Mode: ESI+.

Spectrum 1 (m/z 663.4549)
101.092,5;108.082,19;117.087,25;137.102,9;175.129,20;195.147,6;233.173,11;291.217,6;383.137,5 C22H24O4P+;439.207,7;495.268,37 C30H40O4P+;496.267,13;551.328,34 C34H48O4P+;552.332,11;607.391,55 C38H56O4P+ loss of C4H8;608.393,26;609.394,9;663.453,100 C42H64O4P+ (precursor)
[M+H]+ of C42H63O4P; best candidate, uncertain: Tris(2,4-di-tert-butylphenyl)phosphate, CC(C)(C)c1ccc(OP(=O)(Oc2ccc(C(C)(C)C)cc2C(C)(C)C)Oc2ccc(C(C)(C)C)cc2C(C)(C)C)c(C(C)(C)C)c1. Likely class: Organic phosphoric acids and derivatives. It comes off at 6.4 min.
Structure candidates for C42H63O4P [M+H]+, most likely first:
  Tris(2,4-di-tert-butylphenyl)phosphate, CC(C)(C)c1ccc(OP(=O)(Oc2ccc(C(C)(C)C)cc2C(C)(C)C)Oc2ccc(C(C)(C)C)cc2C(C)(C)C)c(C(C)(C)C)c1: 0.57
  tris(2,6-ditert-butylphenyl) phosphate, CC(C)(C)c1cccc(C(C)(C)C)c1OP(=O)(Oc1c(C(C)(C)C)cccc1C(C)(C)C)Oc1c(C(C)(C)C)cccc1C(C)(C)C: 0.05
  other: 0.38

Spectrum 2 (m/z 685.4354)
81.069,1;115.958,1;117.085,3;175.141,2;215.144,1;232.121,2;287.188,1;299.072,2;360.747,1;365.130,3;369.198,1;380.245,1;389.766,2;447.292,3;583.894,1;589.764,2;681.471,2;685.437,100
Composition C42H63NaO4P+; not identified further. This ion alone may not settle the call. It comes off at 6.4 min.

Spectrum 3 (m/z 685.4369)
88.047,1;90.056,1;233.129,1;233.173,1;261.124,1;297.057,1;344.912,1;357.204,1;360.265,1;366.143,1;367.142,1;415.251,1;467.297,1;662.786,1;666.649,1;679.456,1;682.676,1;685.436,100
Composition C42H63NaO4P+; not identified further. This ion alone may not settle the call. It comes off at 6.4 min.

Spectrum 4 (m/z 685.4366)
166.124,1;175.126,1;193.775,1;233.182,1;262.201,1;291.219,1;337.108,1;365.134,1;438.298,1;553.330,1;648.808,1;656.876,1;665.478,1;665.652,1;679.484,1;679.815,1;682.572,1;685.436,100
Ion formula probably C42H63NaO4P+. This ion alone may not settle the call. It comes off at 6.4 min.

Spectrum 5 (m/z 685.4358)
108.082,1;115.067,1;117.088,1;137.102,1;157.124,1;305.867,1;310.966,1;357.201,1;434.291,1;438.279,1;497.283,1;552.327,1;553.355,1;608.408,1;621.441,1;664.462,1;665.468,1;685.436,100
Composition C42H63NaO4P+; not identified further. This ion alone may not settle the call. It comes off at 6.4 min.

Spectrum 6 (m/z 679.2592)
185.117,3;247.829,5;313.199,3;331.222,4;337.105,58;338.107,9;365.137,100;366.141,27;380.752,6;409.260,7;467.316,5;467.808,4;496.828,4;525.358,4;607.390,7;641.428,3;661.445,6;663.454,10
Formula candidates: C33H43O15+ (score 0.40, explains 63%). It comes off at 6.5 min.

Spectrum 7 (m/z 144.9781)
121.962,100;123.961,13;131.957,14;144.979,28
Likely inorganic or metal-containing ion. This scan alone may not settle the call. It comes off at 6.6 min.

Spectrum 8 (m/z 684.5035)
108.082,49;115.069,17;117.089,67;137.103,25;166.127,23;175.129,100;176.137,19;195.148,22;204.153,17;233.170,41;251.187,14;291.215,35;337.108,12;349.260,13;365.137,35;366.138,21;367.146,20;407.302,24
No annotation. It comes off at 6.7 min.

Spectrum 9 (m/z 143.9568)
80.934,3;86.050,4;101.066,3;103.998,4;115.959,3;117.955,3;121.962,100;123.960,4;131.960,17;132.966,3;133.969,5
Likely inorganic or metal-containing ion. This scan alone may not settle the call. It comes off at 7.0 min.

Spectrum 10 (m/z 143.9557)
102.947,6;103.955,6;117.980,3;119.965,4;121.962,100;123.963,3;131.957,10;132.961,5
Likely inorganic or metal-containing ion. It comes off at 7.0 min.

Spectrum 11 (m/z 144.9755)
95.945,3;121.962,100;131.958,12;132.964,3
Likely inorganic or metal-containing ion. This scan alone may not settle the call. It comes off at 7.0 min.

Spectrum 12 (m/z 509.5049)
85.094,8;170.978,10;226.217,13 C14H28NO+;253.266,33;254.247,67 C16H32NO+;271.275,31 C16H35N2O+;272.279,19;281.293,14 C18H37N2+;282.278,34 C18H36NO+;299.309,36;310.312,19 C20H40NO+;312.322,9 C20H42NO+;381.800,9;475.661,9;477.386,9;489.671,8;506.393,8;509.506,100 C32H65N2O2+ (precursor)
[M+H]+ of C32H64N2O2; probably N-[2-(tetradecanoylamino)ethyl]hexadecanamide, CCCCCCCCCCCCCCCC(=O)NCCNC(=O)CCCCCCCCCCCCC or a near isomer. Likely class: Fatty Acyls. This scan alone may not settle the call. It comes off at 7.0 min.
Structure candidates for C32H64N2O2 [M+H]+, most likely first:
  N-[2-(tetradecanoylamino)ethyl]hexadecanamide, CCCCCCCCCCCCCCCC(=O)NCCNC(=O)CCCCCCCCCCCCC: 0.73
  other: 0.27

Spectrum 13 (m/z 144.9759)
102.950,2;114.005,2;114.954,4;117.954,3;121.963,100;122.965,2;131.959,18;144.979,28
Likely inorganic or metal-containing ion. It comes off at 7.1 min.

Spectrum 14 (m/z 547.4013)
113.129,7;115.072,4;147.007,3;193.012,19 C9H5O5+;193.780,3;211.027,8;265.097,3;291.094,4;298.340,4;305.137,100 C17H21O5+;306.144,16;323.148,28 C17H23O6+;324.149,5;346.169,4;436.174,4;469.530,5;481.221,4;545.006,4
Ion C33H55O6+, likely [M+H]+ of C33H54O6; structure open. Likely class: Benzene and substituted derivatives. It comes off at 7.2 min.
Structure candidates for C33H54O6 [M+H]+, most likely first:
  Tris(2-ethylhexyl)trimellitate, CCCCC(CC)COC(=O)c1ccc(C(=O)OCC(CC)CCCC)c(C(=O)OCC(CC)CCCC)c1: 0.30
  trioctyl benzene-1,2,4-tricarboxylate, CCCCCCCCOC(=O)c1ccc(C(=O)OCCCCCCCC)c(C(=O)OCCCCCCCC)c1: 0.14
  tris(6-methylheptyl) benzene-1,2,4-tricarboxylate, CC(C)CCCCCOC(=O)c1ccc(C(=O)OCCCCCC(C)C)c(C(=O)OCCCCCC(C)C)c1: 0.09
  trioctan-2-yl benzene-1,2,4-tricarboxylate, CCCCCCC(C)OC(=O)c1ccc(C(=O)OC(C)CCCCCC)c(C(=O)OC(C)CCCCCC)c1: 0.04
  other: 0.43

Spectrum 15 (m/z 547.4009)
113.126,6;114.065,4;150.034,4;153.973,4;193.011,35 C9H5O5+;193.081,4;298.348,5;305.138,100 C17H21O5+;306.144,21;323.151,39;324.154,7;407.272,4;524.395,4;536.918,4;544.906,5;545.179,7;545.365,12;545.407,13
Ion C33H55O6+, likely [M+H]+ of C33H54O6; structure open. This scan alone may not settle the call. It comes off at 7.2 min.
Structure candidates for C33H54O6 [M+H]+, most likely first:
  Tris(2-ethylhexyl)trimellitate, CCCCC(CC)COC(=O)c1ccc(C(=O)OCC(CC)CCCC)c(C(=O)OCC(CC)CCCC)c1: 0.38
  trioctyl benzene-1,2,4-tricarboxylate, CCCCCCCCOC(=O)c1ccc(C(=O)OCCCCCCCC)c(C(=O)OCCCCCCCC)c1: 0.21
  trioctan-2-yl benzene-1,2,4-tricarboxylate, CCCCCCC(C)OC(=O)c1ccc(C(=O)OC(C)CCCCCC)c(C(=O)OC(C)CCCCCC)c1: 0.04
  other: 0.37

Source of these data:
MS platform: maXis
Run type: blank
Study: DrugMetabolism
